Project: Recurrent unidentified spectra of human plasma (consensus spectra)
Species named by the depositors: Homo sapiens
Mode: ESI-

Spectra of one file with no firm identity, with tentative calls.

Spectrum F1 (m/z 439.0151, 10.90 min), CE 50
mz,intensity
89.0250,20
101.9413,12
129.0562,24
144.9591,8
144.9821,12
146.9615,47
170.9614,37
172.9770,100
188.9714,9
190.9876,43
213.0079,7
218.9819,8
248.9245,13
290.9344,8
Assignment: Likely inorganic or metal-containing ion.

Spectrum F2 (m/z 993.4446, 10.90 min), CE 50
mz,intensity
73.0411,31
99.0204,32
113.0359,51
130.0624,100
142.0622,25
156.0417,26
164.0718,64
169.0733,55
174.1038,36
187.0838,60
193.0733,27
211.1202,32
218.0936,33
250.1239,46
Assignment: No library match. No confident formula. By mass alone: 142.0622 C5H8N3O2-, 113.0359 C4H5N2O2-, 99.0204 C3H3N2O2-, 73.0411 C2H5N2O-.

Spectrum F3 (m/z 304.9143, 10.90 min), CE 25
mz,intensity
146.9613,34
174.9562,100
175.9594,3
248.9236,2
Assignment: Likely inorganic or metal-containing ion. This scan alone may not settle the call.

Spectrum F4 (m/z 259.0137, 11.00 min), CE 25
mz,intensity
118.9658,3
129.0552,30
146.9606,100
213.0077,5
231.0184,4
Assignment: Likely inorganic or metal-containing ion. This scan alone may not settle the call.

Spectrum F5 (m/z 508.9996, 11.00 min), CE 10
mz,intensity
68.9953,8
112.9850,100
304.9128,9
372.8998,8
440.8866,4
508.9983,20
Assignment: Likely inorganic or metal-containing ion.

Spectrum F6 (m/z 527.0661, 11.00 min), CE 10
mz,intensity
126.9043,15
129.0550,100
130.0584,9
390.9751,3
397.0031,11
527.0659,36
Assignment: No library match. Tentative formulas, best first: C14H24O19P- (65% of fragment height).

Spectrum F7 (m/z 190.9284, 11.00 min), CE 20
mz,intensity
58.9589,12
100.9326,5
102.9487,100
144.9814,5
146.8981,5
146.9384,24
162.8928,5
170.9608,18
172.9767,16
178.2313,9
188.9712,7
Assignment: Likely inorganic or metal-containing ion.

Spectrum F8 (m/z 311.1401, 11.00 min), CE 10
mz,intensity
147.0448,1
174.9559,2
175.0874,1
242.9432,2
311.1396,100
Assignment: Main product ions: 175.0874 C10H11N2O-, 147.0448 C9H7O2-. Best ion formula, uncertain: C18H19N2O3-.

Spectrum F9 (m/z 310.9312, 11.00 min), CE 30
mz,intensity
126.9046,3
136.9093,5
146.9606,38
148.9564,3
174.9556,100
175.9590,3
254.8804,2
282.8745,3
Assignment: Likely inorganic or metal-containing ion.

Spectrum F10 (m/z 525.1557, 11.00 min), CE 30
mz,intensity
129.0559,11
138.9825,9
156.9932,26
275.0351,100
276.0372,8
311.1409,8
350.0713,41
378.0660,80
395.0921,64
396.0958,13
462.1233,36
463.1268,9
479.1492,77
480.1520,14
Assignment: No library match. No confident formula. Neutral losses: CH2O2 to 479.1492. By mass alone: 129.0559 C6H9O3-.

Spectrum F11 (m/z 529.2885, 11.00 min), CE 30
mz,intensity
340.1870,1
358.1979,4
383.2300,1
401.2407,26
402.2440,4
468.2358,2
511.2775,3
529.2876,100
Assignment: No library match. Tentative formulas, best first: C24H41N4O9- (100% of fragment height). The first would be C24H42N4O9 as [M-H]-. Neutral losses: H2O to 511.2775.

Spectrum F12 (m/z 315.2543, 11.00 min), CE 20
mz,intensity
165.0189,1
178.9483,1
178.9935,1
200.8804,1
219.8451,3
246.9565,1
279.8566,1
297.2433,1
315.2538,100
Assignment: C18H35O4-; most likely C18H36O4 as [M-H]-. No structure assigned.

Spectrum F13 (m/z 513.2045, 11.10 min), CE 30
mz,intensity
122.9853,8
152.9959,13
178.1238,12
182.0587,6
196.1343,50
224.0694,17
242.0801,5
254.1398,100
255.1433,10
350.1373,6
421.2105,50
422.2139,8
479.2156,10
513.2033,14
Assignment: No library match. Tentative formulas, best first: C20H38N2O9PS- (97% of fragment height). The first would be C20H39N2O9PS as [M-H]-. Assuming C20H38N2O9PS-: fragment formulas: 421.2105 C18H34N2O7P-, 254.1398 C13H20NO4-, 224.0694 C7H15NO5P-, 196.1343 C11H18NO2-. Neutral losses: H2S to 479.2156.

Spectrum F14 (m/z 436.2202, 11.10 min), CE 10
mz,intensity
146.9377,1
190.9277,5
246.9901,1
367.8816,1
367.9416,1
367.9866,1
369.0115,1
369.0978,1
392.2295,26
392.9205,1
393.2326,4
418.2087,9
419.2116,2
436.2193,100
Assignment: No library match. Tentative formulas, best first: C19H34NO10- (32% of fragment height). The first would be C19H35NO10 as [M-H]-. Assuming C19H34NO10-: fragment formulas: 418.2087 C19H32NO9-, 392.2295 C18H34NO8-. Neutral losses: H2O to 418.2087, CO2 to 392.2295.

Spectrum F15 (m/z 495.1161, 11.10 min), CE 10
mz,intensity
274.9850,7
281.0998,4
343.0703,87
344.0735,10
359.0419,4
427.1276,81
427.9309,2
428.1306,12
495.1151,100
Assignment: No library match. No confident formula.

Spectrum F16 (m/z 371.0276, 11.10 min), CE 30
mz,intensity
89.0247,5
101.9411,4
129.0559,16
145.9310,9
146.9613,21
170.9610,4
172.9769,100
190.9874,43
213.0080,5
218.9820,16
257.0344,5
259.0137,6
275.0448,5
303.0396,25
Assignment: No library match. No confident formula. By mass alone: 129.0559 C6H9O3-, 89.0247 C3H5O3-.

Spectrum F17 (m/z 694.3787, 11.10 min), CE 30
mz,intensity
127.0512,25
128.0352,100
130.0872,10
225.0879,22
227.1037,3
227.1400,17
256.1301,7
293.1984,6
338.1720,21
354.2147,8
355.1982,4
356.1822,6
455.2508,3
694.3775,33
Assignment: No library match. No confident formula. By mass alone: 130.0872 C6H12NO2-, 128.0352 C5H6NO3-, 127.0512 C5H7N2O2-.

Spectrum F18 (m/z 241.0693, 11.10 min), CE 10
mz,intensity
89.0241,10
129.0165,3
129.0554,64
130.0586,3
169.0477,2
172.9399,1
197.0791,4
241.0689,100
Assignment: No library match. No confident formula. By mass alone: 129.0554 C6H9O3-, 89.0241 C3H5O3-. Often a marker: 89.0241 (lactate); isomers are possible.

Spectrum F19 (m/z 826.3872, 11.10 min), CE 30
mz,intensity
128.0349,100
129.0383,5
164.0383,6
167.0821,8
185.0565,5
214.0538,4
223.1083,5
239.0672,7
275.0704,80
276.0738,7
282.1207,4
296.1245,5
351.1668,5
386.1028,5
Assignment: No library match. No confident formula. By mass alone: 167.0821 C8H11N2O2-, 128.0349 C5H6NO3-.

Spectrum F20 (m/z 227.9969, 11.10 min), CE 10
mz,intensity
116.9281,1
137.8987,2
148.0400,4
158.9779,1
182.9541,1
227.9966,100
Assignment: C8H6NO5S-; most likely C8H7NO5S as [M-H]-. No structure assigned.

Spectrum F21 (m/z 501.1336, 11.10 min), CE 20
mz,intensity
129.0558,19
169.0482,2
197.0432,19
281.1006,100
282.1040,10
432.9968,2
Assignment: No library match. Tentative formulas, best first: C24H25N2O8S- (86% of fragment height). The first would be C24H26N2O8S as [M-H]-. Assuming C24H25N2O8S-: peaks explained: 281.1006 C18H17OS-, 197.0432 C13H9S-, 129.0558 C6H9O3-.

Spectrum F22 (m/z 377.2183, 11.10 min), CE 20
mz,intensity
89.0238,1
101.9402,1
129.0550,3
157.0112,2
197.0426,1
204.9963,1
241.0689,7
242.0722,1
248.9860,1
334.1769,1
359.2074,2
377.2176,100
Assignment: Fragment formulas: 359.2074 C18H31O7-, 129.0550 C6H9O3-, 89.0238 C3H5O3-. Best ion formula, uncertain: C18H33O8-.

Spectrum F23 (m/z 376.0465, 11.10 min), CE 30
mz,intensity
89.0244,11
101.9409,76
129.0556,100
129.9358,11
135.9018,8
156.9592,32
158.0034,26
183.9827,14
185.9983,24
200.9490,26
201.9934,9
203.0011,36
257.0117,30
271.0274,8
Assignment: Likely iron adduct ion: FeC10H23NO8Cl-.

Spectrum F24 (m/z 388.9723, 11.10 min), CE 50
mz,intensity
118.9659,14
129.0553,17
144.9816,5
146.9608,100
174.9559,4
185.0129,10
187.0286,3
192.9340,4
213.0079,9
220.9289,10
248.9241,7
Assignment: Likely inorganic or metal-containing ion.

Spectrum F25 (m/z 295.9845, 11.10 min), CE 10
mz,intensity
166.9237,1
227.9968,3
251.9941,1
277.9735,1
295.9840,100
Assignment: C9H7NNaO7S-; most likely C8H7NO5S as [M-H+HCOONa]-. No structure assigned. This ion alone may not settle the call.

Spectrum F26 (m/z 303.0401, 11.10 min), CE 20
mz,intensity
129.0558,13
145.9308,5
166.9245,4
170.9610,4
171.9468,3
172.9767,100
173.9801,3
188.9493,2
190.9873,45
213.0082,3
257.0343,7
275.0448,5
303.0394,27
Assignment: Likely inorganic or metal-containing ion.

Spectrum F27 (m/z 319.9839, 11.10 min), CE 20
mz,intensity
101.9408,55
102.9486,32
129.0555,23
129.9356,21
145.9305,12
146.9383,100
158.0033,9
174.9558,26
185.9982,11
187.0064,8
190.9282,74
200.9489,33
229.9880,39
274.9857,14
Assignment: Likely inorganic or metal-containing ion.

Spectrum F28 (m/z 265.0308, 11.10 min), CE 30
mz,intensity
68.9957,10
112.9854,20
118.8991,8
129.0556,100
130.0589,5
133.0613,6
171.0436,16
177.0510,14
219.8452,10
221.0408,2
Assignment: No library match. Tentative formulas, best first: C7H9N2O9- (44% of fragment height).

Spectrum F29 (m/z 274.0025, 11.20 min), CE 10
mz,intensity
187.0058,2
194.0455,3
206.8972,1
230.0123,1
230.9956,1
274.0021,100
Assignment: Fragments: 230.9956 C8H7O6S-, 230.0123 C8H8NO5S-, 194.0455 C9H8NO4-, 187.0058 C7H7O4S-. C9H8NO7S-; most likely C9H9NO7S as [M-H]-. No structure assigned.
Chance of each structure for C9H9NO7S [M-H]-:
4-Hydroxyhippuric acid sulfate, O=C(O)CNC(=O)c1cccc(OS(=O)(=O)O)c1 0.15
not listed 0.85
